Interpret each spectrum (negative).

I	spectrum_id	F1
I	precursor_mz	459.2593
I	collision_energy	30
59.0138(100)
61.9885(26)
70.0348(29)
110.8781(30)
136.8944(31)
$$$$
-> Best ion formula, uncertain: C23H39O9-. This scan alone may not settle the call. Some main peaks are unassigned, so the spectrum may be mixed. The spectrum may be mixed. Retention 7.0 min.

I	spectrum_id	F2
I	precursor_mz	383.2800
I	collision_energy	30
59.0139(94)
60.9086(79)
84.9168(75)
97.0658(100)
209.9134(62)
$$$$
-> Best ion formula, uncertain: C22H39O5-. The spectrum may be mixed. Retention 7.0 min.

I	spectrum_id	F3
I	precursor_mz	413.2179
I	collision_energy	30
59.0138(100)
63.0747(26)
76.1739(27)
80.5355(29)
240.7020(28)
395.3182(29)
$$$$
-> Composition C21H33O8-; not identified further. This scan alone may not settle the call. Some main peaks are unassigned, so the spectrum may be mixed. The spectrum may be mixed. Retention 7.0 min.

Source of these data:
Species: Caenorhabditis elegans
Instrument: Thermo Orbitrap ID-X Tribrid
Preparation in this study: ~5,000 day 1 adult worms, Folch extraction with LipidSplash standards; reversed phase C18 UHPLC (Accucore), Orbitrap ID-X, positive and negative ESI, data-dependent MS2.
Run details: method: negative mode lipidomics, C18; genotype: osm-8(dr170) mutant; medium: NGM plates with OP50, 51 mM NaCl; time: day 1 adult; material: whole worms (day 1 adults)
Title: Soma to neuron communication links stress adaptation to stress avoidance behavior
